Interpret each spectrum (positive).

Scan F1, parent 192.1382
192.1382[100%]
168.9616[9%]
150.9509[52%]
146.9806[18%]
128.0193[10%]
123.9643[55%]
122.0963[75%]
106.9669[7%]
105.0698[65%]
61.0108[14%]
Likely formula C12H17NO ([M+H]+, ion C12H18NO+). tR 4.4 min.

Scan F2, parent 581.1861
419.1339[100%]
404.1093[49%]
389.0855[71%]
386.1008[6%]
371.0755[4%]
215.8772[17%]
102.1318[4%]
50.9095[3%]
Tentatively COc1ccc(-c2oc3c(OC)c(OC)c(OC)c(OC)c3c(=O)c2OC2OC(CO)C(O)C(O)C2O)cc1OC or a related isomer (C27H32O14, [M+H]+). tR 4.3 min.
Peaks:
- 389.0855: C19H17O9+ loss of C8H16O5
- 404.1093: C20H20O9+•
- 419.1339: C21H23O9+ loss of C6H10O5
Ranked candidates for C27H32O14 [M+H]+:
- 0.12 COc1ccc(-c2oc3c(OC)c(OC)c(OC)c(OC)c3c(=O)c2OC2OC(CO)C(O)C(O)C2O)cc1OC
- 0.88 something else

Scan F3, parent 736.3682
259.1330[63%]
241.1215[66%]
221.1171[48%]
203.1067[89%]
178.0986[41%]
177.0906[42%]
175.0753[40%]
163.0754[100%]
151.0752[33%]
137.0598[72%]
Ranked ion formulas (unconfirmed): C41H54NO11+ 0.55. Top candidate: [M+H]+ of C41H53NO11. Assuming C41H54NO11+: peaks explained: 259.1330 C16H19O3+, 241.1215 C16H17O2+, 221.1171 C13H17O3+, 203.1067 C13H15O2+, 177.0906 C11H13O2+, 175.0753 C11H11O2+, 163.0754 C10H11O2+, 151.0752 C9H11O2+, 137.0598 C8H9O2+. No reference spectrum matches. tR 6.0 min.

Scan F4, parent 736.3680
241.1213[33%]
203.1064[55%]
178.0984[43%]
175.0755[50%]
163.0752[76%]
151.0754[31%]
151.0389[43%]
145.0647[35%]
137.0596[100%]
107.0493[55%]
Ranked ion formulas (unconfirmed): C41H54NO11+ 0.54. Top candidate: [M+H]+ of C41H53NO11. Assuming C41H54NO11+: peaks explained: 241.1213 C16H17O2+, 203.1064 C13H15O2+, 175.0755 C11H11O2+, 163.0752 C10H11O2+, 151.0754 C9H11O2+, 151.0389 C8H7O3+, 145.0647 C10H9O+, 137.0596 C8H9O2+, 107.0493 C7H7O+. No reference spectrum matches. tR 6.0 min.

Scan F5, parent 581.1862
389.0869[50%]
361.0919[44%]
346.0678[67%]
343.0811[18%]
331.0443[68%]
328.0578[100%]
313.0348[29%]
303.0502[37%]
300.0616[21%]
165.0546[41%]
Tentatively COc1ccc(-c2oc3c(OC)c(OC)c(OC)c(OC)c3c(=O)c2OC2OC(CO)C(O)C(O)C2O)cc1OC or a related isomer (C27H32O14, [M+H]+). Class: Flavonoids. tR 4.2 min.
Peaks:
- 165.0546: C9H9O3+
- 303.0502: C15H11O7+
- 313.0348: C16H9O7+
- 328.0578: C17H12O7+•
- 331.0443: C16H11O8+
- 343.0811: C18H15O7+
- 346.0678: C17H14O8+•
- 361.0919: C18H17O8+
- 389.0869: C19H17O9+ loss of C8H16O5

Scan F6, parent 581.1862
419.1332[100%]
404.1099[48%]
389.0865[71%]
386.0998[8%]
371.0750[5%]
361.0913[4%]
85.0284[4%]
Tentatively COc1ccc(-c2oc3c(OC)c(OC)c(OC)c(OC)c3c(=O)c2OC2OC(CO)C(O)C(O)C2O)cc1OC or a related isomer (C27H32O14, [M+H]+). Class: Flavonoids. tR 4.2 min.
Peaks:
- 361.0913: C18H17O8+
- 371.0750: C19H15O8+
- 389.0865: C19H17O9+ loss of C8H16O5
- 404.1099: C20H20O9+•
- 419.1332: C21H23O9+ loss of C6H10O5
Ranked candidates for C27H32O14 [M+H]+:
- 0.12 COc1ccc(-c2oc3c(OC)c(OC)c(OC)c(OC)c3c(=O)c2OC2OC(CO)C(O)C(O)C2O)cc1OC
- 0.88 something else

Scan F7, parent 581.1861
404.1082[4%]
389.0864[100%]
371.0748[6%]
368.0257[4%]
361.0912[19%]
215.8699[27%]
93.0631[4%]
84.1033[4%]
Tentatively COc1ccc(-c2oc3c(OC)c(OC)c(OC)c(OC)c3c(=O)c2OC2OC(CO)C(O)C(O)C2O)cc1OC or a related isomer (C27H32O14, [M+H]+). tR 4.3 min.
Peaks:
- 361.0912: C18H17O8+
- 389.0864: C19H17O9+ loss of C8H16O5
Ranked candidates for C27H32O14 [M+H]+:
- 0.35 COc1ccc(-c2oc3c(OC)c(OC)c(OC)c(OC)c3c(=O)c2OC2OC(CO)C(O)C(O)C2O)cc1OC
- 0.03 COc1ccc(-c2oc3c(OC)c(OC)c(OC)c(OC)c3c(=O)c2OC2(O)COC(CO)C(O)C2O)cc1OC
- 0.62 something else

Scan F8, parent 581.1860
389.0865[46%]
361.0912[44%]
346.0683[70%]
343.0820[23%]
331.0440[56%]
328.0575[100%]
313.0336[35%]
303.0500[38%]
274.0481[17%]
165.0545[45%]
Tentatively COc1ccc(-c2oc3c(OC)c(OC)c(OC)c(OC)c3c(=O)c2OC2OC(CO)C(O)C(O)C2O)cc1OC or a related isomer (C27H32O14, [M+H]+). Class: Flavonoids. tR 4.2 min.
Peaks:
- 165.0545: C9H9O3+
- 303.0500: C15H11O7+
- 313.0336: C16H9O7+
- 328.0575: C17H12O7+•
- 331.0440: C16H11O8+
- 343.0820: C18H15O7+
- 346.0683: C17H14O8+•
- 361.0912: C18H17O8+
- 389.0865: C19H17O9+ loss of C8H16O5

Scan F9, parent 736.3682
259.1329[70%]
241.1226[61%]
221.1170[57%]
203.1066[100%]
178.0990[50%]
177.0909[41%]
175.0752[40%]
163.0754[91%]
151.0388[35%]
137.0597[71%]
Ranked ion formulas (unconfirmed): C41H54NO11+ 0.53. Top candidate: [M+H]+ of C41H53NO11. Assuming C41H54NO11+: main product ions: 259.1329 C16H19O3+, 241.1226 C16H17O2+, 221.1170 C13H17O3+, 203.1066 C13H15O2+, 177.0909 C11H13O2+, 175.0752 C11H11O2+, 163.0754 C10H11O2+, 151.0388 C8H7O3+, 137.0597 C8H9O2+. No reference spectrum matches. tR 5.9 min.

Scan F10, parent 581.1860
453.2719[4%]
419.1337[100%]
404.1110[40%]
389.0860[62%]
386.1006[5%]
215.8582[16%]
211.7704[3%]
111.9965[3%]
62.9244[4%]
Tentatively COc1ccc(-c2oc3c(OC)c(OC)c(OC)c(OC)c3c(=O)c2OC2OC(CO)C(O)C(O)C2O)cc1OC or a related isomer (C27H32O14, [M+H]+). tR 4.2 min.
Peaks:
- 389.0860: C19H17O9+ loss of C8H16O5
- 404.1110: C20H20O9+•
- 419.1337: C21H23O9+ loss of C6H10O5
Ranked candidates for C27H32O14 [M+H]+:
- 0.12 COc1ccc(-c2oc3c(OC)c(OC)c(OC)c(OC)c3c(=O)c2OC2OC(CO)C(O)C(O)C2O)cc1OC
- 0.88 something else

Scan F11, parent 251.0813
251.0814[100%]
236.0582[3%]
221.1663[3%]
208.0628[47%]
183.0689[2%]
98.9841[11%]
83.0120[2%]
Ion formula probably C15H11N2O2+. tR 5.6 min.
Peaks:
- 83.0120: C4H3O2+ loss of C11H8N2
- 208.0628: C13H8N2O+•
- 251.0814: precursor
Ranked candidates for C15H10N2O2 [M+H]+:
- 0.07 6-methoxy-9-oxo-10H-acridine-2-carbonitrile, COc1ccc2c(=O)c3cc(C#N)ccc3[nH]c2c1
- 0.05 COc1ccc2c(c1)c1cncc3c(=O)ccn2c31
- 0.88 something else

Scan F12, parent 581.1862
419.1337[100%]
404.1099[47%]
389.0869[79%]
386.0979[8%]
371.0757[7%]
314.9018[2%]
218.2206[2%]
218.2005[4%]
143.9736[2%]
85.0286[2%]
Tentatively COc1ccc(-c2oc3c(OC)c(OC)c(OC)c(OC)c3c(=O)c2OC2OC(CO)C(O)C(O)C2O)cc1OC or a related isomer (C27H32O14, [M+H]+). tR 4.2 min.
Peaks:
- 371.0757: C19H15O8+
- 389.0869: C19H17O9+ loss of C8H16O5
- 404.1099: C20H20O9+•
- 419.1337: C21H23O9+ loss of C6H10O5
Ranked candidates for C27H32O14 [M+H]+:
- 0.12 COc1ccc(-c2oc3c(OC)c(OC)c(OC)c(OC)c3c(=O)c2OC2OC(CO)C(O)C(O)C2O)cc1OC
- 0.88 something else

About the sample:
Preparation in this study: LC-accurate mass MS/MS in positive ESI mode with a PFP column; mixtures of compound standards.
This injection: material: mixture of reference compounds (metabolites and exposome chemicals); run type: standard; method: positive ESI, PFP column
Title: 2022 CASMI Contest - Raw Data
Accession: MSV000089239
